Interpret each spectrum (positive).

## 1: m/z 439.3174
67.0551 12 C5H7+
72.0816 20 C4H10N+
79.0551 14 C6H7+
81.0706 17 C6H9+
93.0706 28 C7H9+
95.0862 15 C7H11+
107.0861 18 C8H11+
109.1016 15 C8H13+
114.0919 86 C6H12NO+
115.0872 36 C5H11N2O+
121.1016 24 C9H13+
131.0856 15 C10H11+
131.1183 96 C6H15N2O+
133.1017 11 C10H13+
147.0807 19 C10H11O+
149.1328 17 C11H17+
157.0976 67 C7H13N2O2+
227.1800 36 C17H23+
237.1617 15 C13H21N2O2+
245.1908 13 C17H25O+
255.1749 100
263.2013 13 C17H27O2+
273.1855 44
326.2496 12 C22H32NO+
344.2589 17 C22H34NO2+ (C2H9NO3 lost)
385.2858 16 C24H37N2O2+ (3 H2O lost)
403.2967 54 C24H39N2O3+ (2 H2O lost)
421.3075 31 C24H41N2O4+ (H2O lost)
Call: Likely formula C24H42N2O5 ([M+H]+, ion C24H43N2O5+). Eluted at 11.6 min.

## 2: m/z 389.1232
81.0705 8 C6H9+
95.0861 9 C7H11+
107.0860 8 C8H11+
109.0653 7 C7H9O+
109.1017 9 C8H13+
121.1015 10 C9H13+
125.0601 8 C7H9O2+
137.0599 20 C8H9O2+
149.0599 7 C9H9O2+
153.0549 10 C8H9O3+
161.0599 47 C10H9O2+
175.0758 9 C11H11O2+
203.0706 28 C12H11O3+
221.0602 13 C15H9O2+
225.0916 10 C15H13O2+
247.0603 15 C13H11O5+
253.0862 44 C16H13O3+
267.1019 15 C17H15O3+
277.0864 9 C18H13O3+
283.0969 14 C17H15O4+
285.1125 100 C17H17O4+
295.0969 10 C18H15O4+ (C2H6O4 lost)
309.1124 14 C19H17O4+ (CH4O4 lost)
311.0918 11 C18H15O5+ (C2H6O3 lost)
325.1077 18 C19H17O5+ (CH2O2 + H2O lost)
327.1231 26 C19H19O5+ (CH2O3 lost)
353.2480 17
371.2589 8
Call: Likely formula C20H20O8 ([M+H]+, ion C20H21O8+). Eluted at 11.6 min.
Chance of each structure for C20H20O8 [M+H]+: 11% COc1cc(C2OC(O)C3C(c4ccc(O)c(OC)c4)OC(=O)C23)ccc1O; 89% not listed

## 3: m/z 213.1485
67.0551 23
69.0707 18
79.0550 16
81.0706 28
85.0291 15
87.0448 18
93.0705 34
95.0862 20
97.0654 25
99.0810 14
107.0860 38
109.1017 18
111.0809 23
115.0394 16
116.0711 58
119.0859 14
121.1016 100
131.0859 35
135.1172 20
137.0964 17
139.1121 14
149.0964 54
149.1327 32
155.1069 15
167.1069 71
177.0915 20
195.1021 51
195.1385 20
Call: Mass differences fit H2O to 195.1385, C2H6O to 167.1069, CH2O2 + H2O to 149.1327. Small ions: 149.1327 C11H17+, 135.1172 C10H15+, 121.1016 C9H13+, 115.0394 C5H7O3+, 109.1017 C8H13+, 107.0860 C8H11+, 99.0810 C6H11O+, 97.0654 C6H9O+, 95.0862 C7H11+, 93.0705 C7H9+, 87.0448 C4H7O2+, 85.0291 C4H5O2+, 81.0706 C6H9+, 79.0550 C6H7+, 69.0707 C5H9+, 67.0551 C5H7+. Eluted at 11.7 min.

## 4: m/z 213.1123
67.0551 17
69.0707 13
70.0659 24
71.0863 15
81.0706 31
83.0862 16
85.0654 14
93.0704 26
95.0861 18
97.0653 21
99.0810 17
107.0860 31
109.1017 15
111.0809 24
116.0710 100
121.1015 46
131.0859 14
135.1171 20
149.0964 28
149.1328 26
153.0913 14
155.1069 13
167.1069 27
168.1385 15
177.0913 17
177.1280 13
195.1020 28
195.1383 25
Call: Mass differences fit H2O to 195.1020, CH2O2 to 167.1069, CH2O2 + H2O to 149.0964, C5H8O4 to 81.0706. Small ions: 135.1171 C10H15+, 121.1015 C9H13+, 109.1017 C8H13+, 107.0860 C8H11+, 99.0810 C6H11O+, 97.0653 C6H9O+, 95.0861 C7H11+, 93.0704 C7H9+, 85.0654 C5H9O+, 83.0862 C6H11+, 81.0706 C6H9+, 71.0863 C5H11+, 70.0659 C4H8N+, 69.0707 C5H9+, 67.0551 C5H7+. Possible markers: 70.0659 (proline immonium). Eluted at 11.7 min.

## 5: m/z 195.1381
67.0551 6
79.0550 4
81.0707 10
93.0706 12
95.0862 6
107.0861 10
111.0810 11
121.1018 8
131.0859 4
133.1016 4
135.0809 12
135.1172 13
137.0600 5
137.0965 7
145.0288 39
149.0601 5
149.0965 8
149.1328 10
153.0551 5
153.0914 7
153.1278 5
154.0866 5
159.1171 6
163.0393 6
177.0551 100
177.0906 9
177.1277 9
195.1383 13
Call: The ion is C12H19O2+. Much of the strong signal is not assigned to this ion. Eluted at 11.7 min.

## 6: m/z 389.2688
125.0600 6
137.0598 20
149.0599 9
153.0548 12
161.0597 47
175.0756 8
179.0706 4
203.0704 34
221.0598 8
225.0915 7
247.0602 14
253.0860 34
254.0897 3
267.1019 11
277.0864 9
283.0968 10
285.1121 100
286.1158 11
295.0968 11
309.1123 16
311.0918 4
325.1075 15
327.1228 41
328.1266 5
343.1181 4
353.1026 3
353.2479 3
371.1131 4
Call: Ion formula probably C24H37O4+. Much of the strong signal is not assigned to this ion. Eluted at 11.8 min.

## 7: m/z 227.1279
81.0706 22 C6H9+
93.0704 19 C7H9+
95.0860 21 C7H11+
99.0446 34 C5H7O2+
107.0860 33 C8H11+
109.0652 36 C7H9O+
109.1015 19 C8H13+
111.0808 22 C7H11O+
121.1015 53 C9H13+
123.0807 63 C8H11O+
133.1014 23 C10H13+ (C2H6O4 lost)
135.1171 32 C10H15+ (C2H4O4 lost)
145.1014 18 C11H13+ (CH6O4 lost)
149.0962 24 C10H13O+ (C2H6O3 lost)
149.1327 17 C11H17+ (CH2O4 lost)
151.0755 19 C9H11O2+ (C3H8O2 lost)
163.1119 48 C11H15O+ (CH2O2 + H2O lost)
163.1483 21
167.0705 22 C9H11O3+ (C3H8O lost)
167.1068 29 C10H15O2+ (C2H4O2 lost)
169.0861 100 C9H13O3+ (C3H6O lost)
173.1327 19
181.1225 29 C11H17O2+ (CH2O2 lost)
191.1070 56 C12H15O2+ (2 H2O lost)
191.1433 62
209.1178 43 C12H17O3+ (H2O lost)
209.1537 74
227.1276 20 precursor
Call: Likely formula C12H18O4 ([M+H]+, ion C12H19O4+). Eluted at 11.8 min.

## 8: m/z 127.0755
53.0396 4
55.0189 1
55.0553 7 C4H7+ (C3H4O2 lost)
57.0345 10 C3H5O+ (C4H6O lost)
57.0709 8 C4H9+ (C3H2O2 lost)
59.0501 3
67.0551 27 C5H7+ (C2H4O2 lost)
69.0345 4 C4H5O+ (C3H6O lost)
69.0708 9 C5H9+ (C2H2O2 lost)
71.0500 12 C4H7O+ (C3H4O lost)
71.0863 2
79.0550 22 C6H7+ (CH4O2 lost)
81.0342 11 C5H5O+ (C2H6O lost)
81.0706 100 C6H9+ (CH2O2 lost)
82.0659 2
82.0741 3
83.0499 7 C5H7O+ (C2H4O lost)
83.0862 3
85.0293 3
85.0655 17 C5H9O+ (C2H2O lost)
87.0449 2
97.0292 2
99.0447 4
99.0811 8 C6H11O+ (CO lost)
109.0290 17
109.0654 49 C7H9O+ (H2O lost)
109.1018 32
127.0758 29 precursor
Call: Likely formula C7H10O2 ([M+H]+, ion C7H11O2+). Eluted at 11.8 min.
Chance of each structure for C7H10O2 [M+H]+: 4% 5-methylhex-4-ene-2,3-dione, CC(=O)C(=O)C=C(C)C; 4% 2-oxohept-3-enal, CCCC=CC(=O)C=O; 4% CC1CC(C)C(=O)C1=O; 4% 2-methylhex-2-enedial, CC(C=O)=CCCC=O; 84% not listed

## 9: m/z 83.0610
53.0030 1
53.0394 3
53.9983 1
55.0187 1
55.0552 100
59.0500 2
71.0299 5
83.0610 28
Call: Likely formula C4H6N2 ([M+H]+, ion C4H7N2+). Eluted at 11.9 min.

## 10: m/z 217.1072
55.0552 7 C4H7+
69.0708 12 C5H9+
79.0550 5 C6H7+
81.0707 4 C6H9+
83.0499 11 C5H7O+
83.0863 5 C6H11+
85.0654 4 C5H9O+
89.0604 18 C4H9O2+
93.0705 3
95.0861 3
97.0655 5 C6H9O+
97.1019 6 C7H13+
101.0603 13 C5H9O2+
105.0704 4
107.0860 3
111.0446 68 C6H7O2+
111.1173 10 C8H15+
121.1017 7 C9H13+ (CH4O5 lost)
125.0601 4
125.0966 9 C8H13O+ (C2H4O4 lost)
127.0760 4
129.0550 14 C6H9O3+ (C4H8O2 lost)
155.0706 93 C8H11O3+ (C2H6O2 lost)
171.1172 4
173.0813 100 C8H13O4+ (C2H4O lost)
181.1229 4
199.0969 9 C10H15O4+ (H2O lost)
217.1071 59 precursor
Call: Tentatively Lactone G (AA-DEG), O=C1CCCCC(=O)OCCOCCO1 (C10H16O5, [M+H]+). Eluted at 11.9 min.
Chance of each structure for C10H16O5 [M+H]+: 60% Lactone G (AA-DEG), O=C1CCCCC(=O)OCCOCCO1; 40% not listed

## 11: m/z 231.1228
67.0551 15 C5H7+
69.0707 12 C5H9+
71.0499 5 C4H7O+
71.0863 15 C5H11+
79.0549 18 C6H7+
81.0706 25 C6H9+
83.0498 5 C5H7O+
83.0862 8 C6H11+
85.1018 11 C6H13+
93.0705 40 C7H9+
95.0861 17 C7H11+
97.0654 11 C6H9O+
99.0810 26 C6H11O+
107.0860 28 C8H11+
109.1016 25 C8H13+
111.0445 13 C6H7O2+
111.0809 8 C7H11O+
113.0965 17 C7H13O+
121.1015 17 C9H13+
123.1171 6 C9H15+
135.1171 16 C10H15+ (CH4O5 lost)
137.0964 19 C9H13O+ (C2H6O4 lost)
149.1327 100
155.1069 52 C9H15O2+ (C2H4O3 lost)
159.1170 6
167.1434 12
177.1277 9
213.1279 5
Call: Ion formula probably C11H19O5+. Eluted at 12.0 min.

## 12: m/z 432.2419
81.0707 6 C6H9+
86.0972 6 C5H12N+
93.0705 6 C7H9+
95.0861 7 C7H11+
98.9849 6
99.0811 10 C6H11O+
100.0222 15 C4H6NS+
107.0859 7 C8H11+
109.1016 9 C8H13+
121.1016 6 C9H13+
125.0962 5 C8H13O+
139.1120 13 C9H15O+
146.0273 100 C5H8NO2S+
151.1122 6 C10H15O+
155.1067 6 C9H15O2+
181.0498 12 C9H9O4+
216.1062 13 C10H18NO2S+
228.1055 20 C11H18NO2S+
242.1213 24 C12H20NO2S+
245.1284 10
270.1533 6 C14H24NO2S+
276.1273 14 C12H22NO4S+
293.2121 29 C18H29O3+
300.1271 22 C14H22NO4S+
316.1583 13 C15H26NO4S+
368.2261 7 C20H34NO3S+ (CH2O2 + H2O lost)
396.2228 7 C21H34NO4S+ (2 H2O lost)
414.2308 21 C21H36NO5S+ (H2O lost)
Call: Likely formula C21H37NO6S ([M+H]+, ion C21H38NO6S+). This scan alone may not settle the call. Eluted at 12.0 min.
Chance of each structure for C21H37NO6S [M+H]+: 10% CCCCCC(O)C(C=CC(=O)CCCCCCCC(=O)O)SCC(N)C(=O)O (in silico); 6% CCCCCC1OC1C(CC(=O)CCCCCCCC(=O)O)SCC(N)C(=O)O (in silico); 84% not listed

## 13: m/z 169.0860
65.0396 6 C5H5+
67.0551 13 C5H7+
69.0708 7 C5H9+
71.0501 6 C4H7O+ (C5H6O2 lost)
79.0550 7 C6H7+ (C3H6O3 lost)
81.0707 58 C6H9+ (C3H4O3 lost)
85.0292 7 C4H5O2+ (C5H8O lost)
91.0549 5 C7H7+ (C2H6O3 lost)
93.0342 16 C6H5O+ (C3H8O2 lost)
93.0706 18 C7H9+ (C2H4O3 lost)
95.0499 6 C6H7O+ (C3H6O2 lost)
95.0862 23 C7H11+ (C2H2O3 lost)
105.0706 7 C8H9+ (CH2O2 + H2O lost)
107.0861 60 C8H11+ (CH2O3 lost)
109.0654 80 C7H9O+ (C2H4O2 lost)
109.1017 38
111.0446 32 C6H7O2+ (C3H6O lost)
111.0810 18 C7H11O+ (C2H2O2 lost)
123.0810 46 C8H11O+ (CH2O2 lost)
123.1173 100
125.0602 20 C7H9O2+ (C2H4O lost)
127.0396 6 C6H7O3+ (C3H6 lost)
127.0757 9 C7H11O2+ (C2H2O lost)
133.1016 17
151.0394 11
151.0758 11 C9H11O2+ (H2O lost)
151.1121 28
169.0866 42 precursor
Call: Likely formula C9H12O3 ([M+H]+, ion C9H13O3+). Eluted at 12.1 min.

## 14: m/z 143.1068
54.0348 10
55.0188 6 C3H3O+ (C5H12O lost)
55.0552 73 C4H7+ (C4H8O2 lost)
57.0343 4
57.0708 10 C4H9+ (C4H6O2 lost)
59.0501 9 C3H7O+ (C5H8O lost)
67.0551 10 C5H7+ (C3H8O2 lost)
69.0344 16 C4H5O+ (C4H10O lost)
69.0707 61 C5H9+ (C3H6O2 lost)
71.0500 20 C4H7O+ (C4H8O lost)
73.0655 7 C4H9O+ (C4H6O lost)
79.0550 18 C6H7+ (C2H8O2 lost)
81.0706 13 C6H9+ (C2H6O2 lost)
83.0499 33 C5H7O+ (C3H8O lost)
83.0862 95 C6H11+ (C2H4O2 lost)
84.0452 8
84.9606 6
85.0291 6 C4H5O2+ (C4H10 lost)
85.0655 60 C5H9O+ (C3H6O lost)
97.0403 7
97.0654 52 C6H9O+ (C2H6O lost)
97.1018 100 C7H13+ (CH2O2 lost)
107.0861 23 C8H11+ (2 H2O lost)
115.0759 4 C6H11O2+ (C2H4 lost)
125.0602 25
125.0713 16
125.0965 38 C8H13O+ (H2O lost)
143.1070 26 precursor
Call: Likely formula C8H14O2 ([M+H]+, ion C8H15O2+). Eluted at 12.1 min.

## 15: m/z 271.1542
67.0552 36 C5H7+
81.0707 59 C6H9+
93.0706 71 C7H9+
95.0862 87 C7H11+
97.0654 84 C6H9O+
107.0861 50 C8H11+
109.0654 40 C7H9O+
109.1018 52 C8H13+
111.0809 47 C7H11O+
113.0602 48 C6H9O2+
119.0859 44 C9H11+
121.0653 47 C8H9O+
121.1017 49 C9H13+
123.0810 84 C8H11O+
133.1017 42 C10H13+
137.0964 38 C9H13O+
139.0755 55 C8H11O2+
147.1173 85 C11H15+
161.1331 37 C12H17+
165.1278 41 C11H17O+
171.1173 38 C13H15+
175.1122 36 C12H15O+ (C2H8O4 lost)
189.1279 59 C13H17O+ (CH6O4 lost)
193.1228 48 C12H17O2+ (C2H6O3 lost)
207.1385 100 C13H19O2+ (CH2O2 + H2O lost)
217.1229 77 C14H17O2+ (3 H2O lost)
225.0697 86
235.1334 71 C14H19O3+ (2 H2O lost)
Call: Likely formula C14H22O5 ([M+H]+, ion C14H23O5+). This scan alone may not settle the call. Eluted at 12.1 min.

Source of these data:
Sample origin: Mus musculus
Mass spectrometer: Q-Exactive
Preparation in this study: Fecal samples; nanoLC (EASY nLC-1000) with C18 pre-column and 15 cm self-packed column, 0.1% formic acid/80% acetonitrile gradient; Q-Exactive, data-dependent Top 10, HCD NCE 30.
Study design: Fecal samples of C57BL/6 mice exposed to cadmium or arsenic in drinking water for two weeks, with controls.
Method: nanoLC Q-Exactive positive DDA
Time: 2 weeks exposure
Medium: drinking water
Strain: C57BL/6
Material: feces
Title: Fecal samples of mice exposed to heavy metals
